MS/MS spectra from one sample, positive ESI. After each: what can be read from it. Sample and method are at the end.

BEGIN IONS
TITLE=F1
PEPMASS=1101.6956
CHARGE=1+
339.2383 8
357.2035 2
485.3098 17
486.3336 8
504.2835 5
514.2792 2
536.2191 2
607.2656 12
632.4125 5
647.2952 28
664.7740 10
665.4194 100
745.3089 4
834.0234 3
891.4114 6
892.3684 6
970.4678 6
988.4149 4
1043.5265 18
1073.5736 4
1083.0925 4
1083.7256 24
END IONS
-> Tentatively Aureobasidin A, CCC(C)C1NC(=O)C2CCCN2C(=O)C(Cc2ccccc2)N(C)C(=O)C(Cc2ccccc2)NC(=O)C(C(C)C)N(C)C(=O)C(C(C)CC)OC(=O)C(C(C)(C)O)N(C)C(=O)C(CC(C)C)NC(=O)C(C(C)C)N(C)C1=O or a related isomer (C60H92N8O11, [M+H]+). Estimated probability 0.56. Retention time: 9.9 min. Energy setting: 35.
Candidates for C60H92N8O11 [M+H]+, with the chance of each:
  0.56 Aureobasidin A, CCC(C)C1NC(=O)C2CCCN2C(=O)C(Cc2ccccc2)N(C)C(=O)C(Cc2ccccc2)NC(=O)C(C(C)C)N(C)C(=O)C(C(C)CC)OC(=O)C(C(C)(C)O)N(C)C(=O)C(CC(C)C)NC(=O)C(C(C)C)N(C)C1=O
  0.44 not listed

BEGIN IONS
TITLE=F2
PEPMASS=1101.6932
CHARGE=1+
339.3527 4
357.1291 2
391.3430 4
485.3102 18
486.3643 7
504.2394 4
514.3172 5
607.4047 9
632.3506 4
647.2559 31
665.2819 100 C34H41N4O10+
745.2908 4
834.2935 5
859.4377 2
875.4480 3
891.3962 7
892.4911 6
970.4288 5
988.4006 4
1042.9270 4
1043.5396 21
1083.5106 31
END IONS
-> Tentatively Aureobasidin A, CCC(C)C1NC(=O)C2CCCN2C(=O)C(Cc2ccccc2)N(C)C(=O)C(Cc2ccccc2)NC(=O)C(C(C)C)N(C)C(=O)C(C(C)CC)OC(=O)C(C(C)(C)O)N(C)C(=O)C(CC(C)C)NC(=O)C(C(C)C)N(C)C1=O or a related isomer (C60H92N8O11, [M+H]+). Estimated probability 0.56. Retention time: 9.9 min. Energy setting: 35.

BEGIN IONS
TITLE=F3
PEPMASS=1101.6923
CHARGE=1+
339.2646 8
357.0551 4
372.3556 3
391.4229 3
485.3048 21
486.3023 8
504.3320 5
514.2761 3
536.2205 2
598.3556 5
607.3022 11
619.4347 5
632.3857 4
647.2894 35
665.2969 100
745.3330 3
859.3473 3
873.7312 3
891.4047 8
892.5221 7 C47H70N7O10+
970.2972 5
988.4778 4
1043.4055 24
1083.5657 40
END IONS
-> Tentatively Aureobasidin A, CCC(C)C1NC(=O)C2CCCN2C(=O)C(Cc2ccccc2)N(C)C(=O)C(Cc2ccccc2)NC(=O)C(C(C)C)N(C)C(=O)C(C(C)CC)OC(=O)C(C(C)(C)O)N(C)C(=O)C(CC(C)C)NC(=O)C(C(C)C)N(C)C1=O or a related isomer (C60H92N8O11, [M+H]+). Estimated probability 0.56. Retention time: 10.1 min. Energy setting: 35.
Candidates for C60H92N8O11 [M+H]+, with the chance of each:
  0.56 Aureobasidin A, CCC(C)C1NC(=O)C2CCCN2C(=O)C(Cc2ccccc2)N(C)C(=O)C(Cc2ccccc2)NC(=O)C(C(C)C)N(C)C(=O)C(C(C)CC)OC(=O)C(C(C)(C)O)N(C)C(=O)C(CC(C)C)NC(=O)C(C(C)C)N(C)C1=O
  0.44 not listed

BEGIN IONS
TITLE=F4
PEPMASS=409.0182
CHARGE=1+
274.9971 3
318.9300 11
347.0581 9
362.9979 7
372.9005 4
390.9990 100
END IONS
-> Reads as inorganic or metal-containing ion. A better scan would help confirm this. Estimated probability 0.78. Retention time: 10.2 min. Energy setting: 35.

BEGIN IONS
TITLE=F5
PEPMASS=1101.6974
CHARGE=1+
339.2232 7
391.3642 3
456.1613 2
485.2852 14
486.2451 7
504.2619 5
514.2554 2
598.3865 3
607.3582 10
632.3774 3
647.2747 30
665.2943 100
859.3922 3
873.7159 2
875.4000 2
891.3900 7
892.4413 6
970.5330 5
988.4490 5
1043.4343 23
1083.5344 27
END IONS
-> Tentatively Aureobasidin A, CCC(C)C1NC(=O)C2CCCN2C(=O)C(Cc2ccccc2)N(C)C(=O)C(Cc2ccccc2)NC(=O)C(C(C)C)N(C)C(=O)C(C(C)CC)OC(=O)C(C(C)(C)O)N(C)C(=O)C(CC(C)C)NC(=O)C(C(C)C)N(C)C1=O or a related isomer (C60H92N8O11, [M+H]+). Estimated probability 0.56. Retention time: 10.2 min. Energy setting: 35.
Candidates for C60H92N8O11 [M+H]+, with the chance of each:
  0.56 Aureobasidin A, CCC(C)C1NC(=O)C2CCCN2C(=O)C(Cc2ccccc2)N(C)C(=O)C(Cc2ccccc2)NC(=O)C(C(C)C)N(C)C(=O)C(C(C)CC)OC(=O)C(C(C)(C)O)N(C)C(=O)C(CC(C)C)NC(=O)C(C(C)C)N(C)C1=O
  0.44 not listed

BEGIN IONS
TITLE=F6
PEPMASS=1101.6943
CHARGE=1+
339.3394 5 C21H43N2O+
391.3285 3
485.2946 18
486.3227 7
504.3528 4
598.3552 3
607.2775 10
632.2461 4
647.2831 30
665.2083 100
745.6129 2
834.4148 3
874.6650 2
891.5114 7 C49H71N4O11+
892.4387 5
970.5076 6
988.5442 4
1043.4138 18
1073.4464 2
1083.6150 29
END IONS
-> Tentatively Aureobasidin A, CCC(C)C1NC(=O)C2CCCN2C(=O)C(Cc2ccccc2)N(C)C(=O)C(Cc2ccccc2)NC(=O)C(C(C)C)N(C)C(=O)C(C(C)CC)OC(=O)C(C(C)(C)O)N(C)C(=O)C(CC(C)C)NC(=O)C(C(C)C)N(C)C1=O or a related isomer (C60H92N8O11, [M+H]+). Estimated probability 0.52. Retention time: 10.2 min. Energy setting: 35.
Candidates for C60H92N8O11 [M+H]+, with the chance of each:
  0.32 Aureobasidin A, CCC(C)C1NC(=O)C2CCCN2C(=O)C(Cc2ccccc2)N(C)C(=O)C(Cc2ccccc2)NC(=O)C(C(C)C)N(C)C(=O)C(C(C)CC)OC(=O)C(C(C)(C)O)N(C)C(=O)C(CC(C)C)NC(=O)C(C(C)C)N(C)C1=O
  0.68 not listed

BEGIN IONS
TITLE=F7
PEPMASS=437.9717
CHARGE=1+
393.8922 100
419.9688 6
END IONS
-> Reads as inorganic or metal-containing ion. A better scan would help confirm this. Estimated probability 0.78. Retention time: 10.2 min. Energy setting: 35.

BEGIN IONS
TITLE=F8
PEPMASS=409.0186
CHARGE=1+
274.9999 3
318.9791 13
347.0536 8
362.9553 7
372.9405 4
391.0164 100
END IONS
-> Reads as inorganic or metal-containing ion. A better scan would help confirm this. Estimated probability 0.78. Retention time: 10.2 min. Energy setting: 35.

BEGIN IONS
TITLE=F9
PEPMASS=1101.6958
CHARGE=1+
339.1766 5
391.3036 3
485.2323 19
486.3296 6
504.1957 5
514.2618 4
536.1180 2
598.2610 3
607.3464 9
632.2405 3
647.3613 25
665.2329 100 C30H33N8O10+
745.4082 3
834.4535 2
891.2999 6
892.3578 6
970.4735 4
988.4718 5
1043.4683 20
1083.6364 32
END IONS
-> Ion formula probably C60H93N8O11+. Estimated probability 0.65. Retention time: 10.2 min. Energy setting: 35.
Candidates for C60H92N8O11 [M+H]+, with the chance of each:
  0.32 Aureobasidin A, CCC(C)C1NC(=O)C2CCCN2C(=O)C(Cc2ccccc2)N(C)C(=O)C(Cc2ccccc2)NC(=O)C(C(C)C)N(C)C(=O)C(C(C)CC)OC(=O)C(C(C)(C)O)N(C)C(=O)C(CC(C)C)NC(=O)C(C(C)C)N(C)C1=O
  0.68 not listed

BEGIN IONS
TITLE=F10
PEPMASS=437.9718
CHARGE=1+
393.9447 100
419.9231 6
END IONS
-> Reads as inorganic or metal-containing ion. A better scan would help confirm this. Estimated probability 0.78. Retention time: 10.3 min. Energy setting: 35.

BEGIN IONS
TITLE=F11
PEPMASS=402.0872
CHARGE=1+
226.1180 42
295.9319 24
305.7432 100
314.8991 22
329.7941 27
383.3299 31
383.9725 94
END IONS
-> Reads as inorganic or metal-containing ion. Estimated probability 0.65. Retention time: 10.3 min. Energy setting: 35.

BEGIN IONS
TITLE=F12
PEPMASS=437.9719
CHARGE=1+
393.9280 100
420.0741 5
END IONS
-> Reads as inorganic or metal-containing ion. A better scan would help confirm this. Estimated probability 0.78. Retention time: 10.3 min. Energy setting: 35.

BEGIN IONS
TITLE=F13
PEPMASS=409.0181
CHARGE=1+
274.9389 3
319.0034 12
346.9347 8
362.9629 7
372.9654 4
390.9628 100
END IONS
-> Reads as inorganic or metal-containing ion. A better scan would help confirm this. Estimated probability 0.78. Retention time: 10.3 min. Energy setting: 35.

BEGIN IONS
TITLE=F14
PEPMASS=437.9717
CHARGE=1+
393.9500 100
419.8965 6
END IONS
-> Reads as inorganic or metal-containing ion. A better scan would help confirm this. Estimated probability 0.78. Retention time: 10.3 min. Energy setting: 35.

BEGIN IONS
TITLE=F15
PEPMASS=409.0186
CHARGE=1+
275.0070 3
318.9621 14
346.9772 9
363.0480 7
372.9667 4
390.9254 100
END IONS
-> Reads as inorganic or metal-containing ion. A better scan would help confirm this. Estimated probability 0.78. Retention time: 10.3 min. Energy setting: 35.

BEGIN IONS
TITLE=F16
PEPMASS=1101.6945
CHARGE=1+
339.1833 6
357.1916 3
485.2787 12
486.3038 7
504.2821 7
536.1979 3
598.3802 2
607.2746 8
619.2960 2
632.3049 2
647.2972 31
665.2341 100 C30H33N8O10+
745.2880 4
834.3351 3
875.3984 2
891.3588 7
892.3674 6
970.4336 6
988.3848 4
1043.3889 19
1073.6819 3
1083.5665 27
END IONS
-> Tentatively Aureobasidin A, CCC(C)C1NC(=O)C2CCCN2C(=O)C(Cc2ccccc2)N(C)C(=O)C(Cc2ccccc2)NC(=O)C(C(C)C)N(C)C(=O)C(C(C)CC)OC(=O)C(C(C)(C)O)N(C)C(=O)C(CC(C)C)NC(=O)C(C(C)C)N(C)C1=O or a related isomer (C60H92N8O11, [M+H]+). Estimated probability 0.56. Retention time: 10.4 min. Energy setting: 35.
Candidates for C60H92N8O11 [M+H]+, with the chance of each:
  0.56 Aureobasidin A, CCC(C)C1NC(=O)C2CCCN2C(=O)C(Cc2ccccc2)N(C)C(=O)C(Cc2ccccc2)NC(=O)C(C(C)C)N(C)C(=O)C(C(C)CC)OC(=O)C(C(C)(C)O)N(C)C(=O)C(CC(C)C)NC(=O)C(C(C)C)N(C)C1=O
  0.44 not listed

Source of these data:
Organism listed for the study: Brassica oleracea var. capitata
Acquired on: LTQ-FT (Thermo Fisher Scientific)
Sample: tissue: leaf; cultivar: YR Tenkuu; organism: Brassica oleracea var. capitata
Data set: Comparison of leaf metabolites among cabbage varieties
